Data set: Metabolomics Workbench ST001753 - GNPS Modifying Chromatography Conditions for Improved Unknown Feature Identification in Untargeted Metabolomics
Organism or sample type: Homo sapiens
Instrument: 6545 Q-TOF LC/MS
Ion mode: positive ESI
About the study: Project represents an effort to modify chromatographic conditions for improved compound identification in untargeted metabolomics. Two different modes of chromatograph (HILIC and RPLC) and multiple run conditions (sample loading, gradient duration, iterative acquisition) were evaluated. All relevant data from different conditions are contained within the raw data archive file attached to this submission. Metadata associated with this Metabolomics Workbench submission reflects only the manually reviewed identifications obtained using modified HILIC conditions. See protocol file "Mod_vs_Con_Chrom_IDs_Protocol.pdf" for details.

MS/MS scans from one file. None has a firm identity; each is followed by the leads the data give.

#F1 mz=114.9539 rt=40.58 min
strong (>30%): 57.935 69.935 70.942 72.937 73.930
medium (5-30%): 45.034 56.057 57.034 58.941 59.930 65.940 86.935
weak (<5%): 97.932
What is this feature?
Likely inorganic or metal-containing ion. (p = 0.80)

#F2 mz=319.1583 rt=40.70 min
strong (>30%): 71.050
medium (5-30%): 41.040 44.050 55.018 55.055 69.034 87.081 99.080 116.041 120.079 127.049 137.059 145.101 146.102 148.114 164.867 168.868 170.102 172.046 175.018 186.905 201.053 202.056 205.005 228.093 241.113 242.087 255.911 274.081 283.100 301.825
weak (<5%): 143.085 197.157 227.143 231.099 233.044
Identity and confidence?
Low-mass fragments fit 145.101 C11H13+, 127.049 C5H7N2O2+, 99.080 C6H11O+, 87.081 C5H11O+, 71.050 C4H7O+, 69.034 C4H5O+, 55.055 C4H7+, 55.018 C3H3O+, 44.050 C2H6N+.

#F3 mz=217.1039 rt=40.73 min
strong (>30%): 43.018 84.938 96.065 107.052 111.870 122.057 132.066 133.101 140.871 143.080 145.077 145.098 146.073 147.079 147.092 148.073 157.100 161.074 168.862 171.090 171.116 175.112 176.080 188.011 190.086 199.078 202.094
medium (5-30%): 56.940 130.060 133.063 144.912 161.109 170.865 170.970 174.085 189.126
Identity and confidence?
Low-mass fragments fit 171.116 C13H15+, 133.101 C10H13+.

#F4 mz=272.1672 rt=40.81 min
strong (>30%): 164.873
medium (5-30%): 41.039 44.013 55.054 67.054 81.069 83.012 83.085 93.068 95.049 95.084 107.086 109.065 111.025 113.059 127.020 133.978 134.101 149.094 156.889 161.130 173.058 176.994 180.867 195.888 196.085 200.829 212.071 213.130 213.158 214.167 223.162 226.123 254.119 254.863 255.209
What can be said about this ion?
Low-mass fragments fit 109.065 C7H9O+, 107.086 C8H11+, 83.085 C6H11+, 67.054 C5H7+, 55.054 C4H7+, 41.039 C3H5+.

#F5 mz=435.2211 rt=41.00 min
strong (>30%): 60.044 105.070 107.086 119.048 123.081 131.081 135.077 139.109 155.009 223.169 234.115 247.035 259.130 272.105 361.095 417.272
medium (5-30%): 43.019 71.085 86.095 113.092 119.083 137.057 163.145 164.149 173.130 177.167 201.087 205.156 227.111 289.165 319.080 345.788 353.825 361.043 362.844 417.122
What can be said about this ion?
Mass differences fit C6H10O4 to 289.165. Low-mass fragments fit 131.081 C5H11N2O2+, 123.081 C8H11O+, 107.086 C8H11+, 105.070 C8H9+, 71.085 C5H11+, 60.044 C2H6NO+, 43.019 C2H3O+.

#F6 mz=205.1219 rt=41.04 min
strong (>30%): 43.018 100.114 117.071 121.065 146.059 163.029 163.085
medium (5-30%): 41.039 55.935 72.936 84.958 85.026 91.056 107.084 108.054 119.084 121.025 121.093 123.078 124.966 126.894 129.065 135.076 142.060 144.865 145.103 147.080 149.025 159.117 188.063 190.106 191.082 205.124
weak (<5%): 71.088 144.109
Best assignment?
Composition C13H17O2+; not identified further. Some main peaks are unassigned, so the spectrum may be mixed.

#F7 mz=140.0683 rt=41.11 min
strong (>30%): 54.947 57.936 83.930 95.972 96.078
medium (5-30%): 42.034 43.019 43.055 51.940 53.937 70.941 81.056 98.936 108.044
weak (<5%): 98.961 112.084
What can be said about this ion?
Likely inorganic or metal-containing ion. This scan alone may not settle the call. (p = 0.78)

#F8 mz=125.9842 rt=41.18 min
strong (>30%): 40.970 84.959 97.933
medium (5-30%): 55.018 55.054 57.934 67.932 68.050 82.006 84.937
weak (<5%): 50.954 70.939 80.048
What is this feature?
Likely inorganic or metal-containing ion. (p = 0.80)

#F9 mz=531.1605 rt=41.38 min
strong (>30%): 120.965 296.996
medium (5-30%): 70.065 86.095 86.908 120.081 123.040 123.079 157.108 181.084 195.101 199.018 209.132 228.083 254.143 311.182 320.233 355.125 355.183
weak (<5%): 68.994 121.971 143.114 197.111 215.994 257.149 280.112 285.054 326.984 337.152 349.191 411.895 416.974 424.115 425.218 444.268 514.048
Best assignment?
Low-mass fragments fit 157.108 C6H13N4O+, 120.081 C8H10N+, 70.065 C4H8N+.

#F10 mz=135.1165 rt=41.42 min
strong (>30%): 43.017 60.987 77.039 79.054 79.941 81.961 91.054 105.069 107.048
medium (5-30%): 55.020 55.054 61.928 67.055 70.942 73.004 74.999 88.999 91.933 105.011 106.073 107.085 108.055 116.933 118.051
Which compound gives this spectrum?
Composition C10H15+; not identified further.

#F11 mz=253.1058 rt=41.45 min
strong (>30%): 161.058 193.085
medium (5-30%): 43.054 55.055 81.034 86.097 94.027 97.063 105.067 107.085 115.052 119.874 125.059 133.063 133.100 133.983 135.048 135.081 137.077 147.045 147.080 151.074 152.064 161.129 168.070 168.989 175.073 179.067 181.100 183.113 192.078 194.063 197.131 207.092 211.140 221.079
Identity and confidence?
Composition C13H17O5+; not identified further.

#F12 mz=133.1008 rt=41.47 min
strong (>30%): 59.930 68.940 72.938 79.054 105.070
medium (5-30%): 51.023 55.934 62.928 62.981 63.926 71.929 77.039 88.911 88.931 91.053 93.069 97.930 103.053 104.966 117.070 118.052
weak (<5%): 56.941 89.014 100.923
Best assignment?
Composition C10H13+; not identified further. Some main peaks are unassigned, so the spectrum may be mixed.

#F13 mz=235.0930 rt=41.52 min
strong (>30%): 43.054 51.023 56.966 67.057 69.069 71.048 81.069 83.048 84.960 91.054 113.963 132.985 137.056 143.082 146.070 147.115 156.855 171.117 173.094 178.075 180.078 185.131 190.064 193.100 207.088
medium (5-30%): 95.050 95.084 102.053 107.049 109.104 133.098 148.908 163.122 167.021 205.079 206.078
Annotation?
Low-mass fragments fit 146.070 C8H8N3+, 107.049 C7H7O+, 95.050 C6H7O+, 91.054 C7H7+, 81.069 C6H9+, 69.069 C5H9+, 51.023 C4H3+, 43.054 C3H7+. Often a marker: 91.054 (benzyl or tropylium); isomers are possible.

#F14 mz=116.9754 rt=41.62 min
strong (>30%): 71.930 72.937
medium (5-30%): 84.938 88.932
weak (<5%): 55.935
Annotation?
Likely inorganic or metal-containing ion. (p = 0.80)

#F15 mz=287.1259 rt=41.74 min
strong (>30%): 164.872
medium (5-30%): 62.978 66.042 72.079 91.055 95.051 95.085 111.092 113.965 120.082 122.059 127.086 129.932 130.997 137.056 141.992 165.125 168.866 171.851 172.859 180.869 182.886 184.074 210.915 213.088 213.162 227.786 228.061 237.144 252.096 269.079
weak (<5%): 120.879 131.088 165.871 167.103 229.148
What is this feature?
Low-mass fragments fit 95.085 C7H11+, 91.055 C7H7+.
